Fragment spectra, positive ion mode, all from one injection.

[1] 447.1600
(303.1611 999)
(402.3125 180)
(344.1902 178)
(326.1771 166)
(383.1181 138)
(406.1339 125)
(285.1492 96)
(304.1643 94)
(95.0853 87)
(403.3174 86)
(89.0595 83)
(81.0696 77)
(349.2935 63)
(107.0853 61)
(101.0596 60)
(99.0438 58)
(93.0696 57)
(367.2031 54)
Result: Fragments with one fitting formula: 107.0853 C8H11+, 101.0596 C5H9O2+, 99.0438 C5H7O2+, 95.0853 C7H11+, 93.0696 C7H9+, 89.0595 C4H9O2+, 81.0696 C6H9+. No formula scored well. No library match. RT 6.3 min.

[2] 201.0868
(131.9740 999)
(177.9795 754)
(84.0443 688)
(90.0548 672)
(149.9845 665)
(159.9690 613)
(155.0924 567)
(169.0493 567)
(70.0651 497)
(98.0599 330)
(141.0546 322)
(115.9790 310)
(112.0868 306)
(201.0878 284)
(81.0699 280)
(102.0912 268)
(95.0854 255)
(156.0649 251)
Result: Tentative composition C8H13N2O4+. This ion alone may not settle the call. RT 0.4 min.

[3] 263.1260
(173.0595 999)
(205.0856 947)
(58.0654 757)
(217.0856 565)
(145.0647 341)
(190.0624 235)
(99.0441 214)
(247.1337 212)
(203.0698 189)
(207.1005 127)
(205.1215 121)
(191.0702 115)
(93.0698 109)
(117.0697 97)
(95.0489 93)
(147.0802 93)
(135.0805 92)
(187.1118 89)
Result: Fragments with one fitting formula: 135.0805 C9H11O+, 117.0697 C9H9+, 99.0441 C5H7O2+, 95.0489 C6H7O+, 93.0698 C7H9+, 58.0654 C3H8N+. No formula scored well. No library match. RT 3.0 min.

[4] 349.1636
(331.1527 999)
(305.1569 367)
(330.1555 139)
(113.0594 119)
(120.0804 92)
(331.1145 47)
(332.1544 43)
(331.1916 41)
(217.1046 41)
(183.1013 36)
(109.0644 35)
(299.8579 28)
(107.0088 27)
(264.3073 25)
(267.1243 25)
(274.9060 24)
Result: Tentative composition C19H25O6+. The call may need more than this one scan. RT 1.6 min.
Annotated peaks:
  113.0594 C6H9O2+
  331.1527 C19H23O5+ (H2O lost)

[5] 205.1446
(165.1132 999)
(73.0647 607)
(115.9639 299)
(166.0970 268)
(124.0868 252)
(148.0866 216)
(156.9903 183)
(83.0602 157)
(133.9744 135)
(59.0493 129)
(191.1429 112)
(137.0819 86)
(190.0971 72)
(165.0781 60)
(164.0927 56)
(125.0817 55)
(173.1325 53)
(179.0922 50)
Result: Likely formula C11H16N4 ([M+H]+, ion C11H17N4+). RT 10.0 min.

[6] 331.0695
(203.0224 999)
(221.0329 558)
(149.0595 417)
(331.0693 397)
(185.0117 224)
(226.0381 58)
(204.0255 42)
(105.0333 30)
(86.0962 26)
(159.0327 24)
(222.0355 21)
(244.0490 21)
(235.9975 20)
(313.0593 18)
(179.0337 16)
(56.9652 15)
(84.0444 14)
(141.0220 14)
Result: Losses from the precursor: C6H10O4 to 185.0117. Tentative formulas, best first: C11H15N4O6S+ (score 0.22, explains 89%). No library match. RT 0.8 min.

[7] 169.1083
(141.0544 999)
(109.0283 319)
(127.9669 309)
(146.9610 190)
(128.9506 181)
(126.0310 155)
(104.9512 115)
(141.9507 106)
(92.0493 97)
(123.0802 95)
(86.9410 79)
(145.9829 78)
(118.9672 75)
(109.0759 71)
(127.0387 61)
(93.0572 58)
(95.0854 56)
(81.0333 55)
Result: Tentative composition C7H13N4O+. This ion alone may not settle the call. Some main peaks are unassigned, so the spectrum may be mixed. RT 12.1 min.

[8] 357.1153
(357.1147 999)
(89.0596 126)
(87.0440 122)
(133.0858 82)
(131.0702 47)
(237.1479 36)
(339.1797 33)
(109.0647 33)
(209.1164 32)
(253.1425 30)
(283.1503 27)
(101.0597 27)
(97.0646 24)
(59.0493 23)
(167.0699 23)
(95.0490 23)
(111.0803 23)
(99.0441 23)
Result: Fragments with one fitting formula: 133.0858 C6H13O3+, 131.0702 C6H11O3+, 111.0803 C7H11O+, 109.0647 C7H9O+, 101.0597 C5H9O2+, 99.0441 C5H7O2+, 97.0646 C6H9O+, 95.0490 C6H7O+, 89.0596 C4H9O2+, 87.0440 C4H7O2+, 59.0493 C3H7O+. No formula scored well. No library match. RT 3.0 min.

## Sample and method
Acquired on: Q Exactive
Preparation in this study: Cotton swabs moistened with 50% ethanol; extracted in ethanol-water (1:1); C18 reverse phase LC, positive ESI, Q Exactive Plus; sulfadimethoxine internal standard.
Method: C18 positive ESI Q Exactive Plus
Run type: pooled QC
Data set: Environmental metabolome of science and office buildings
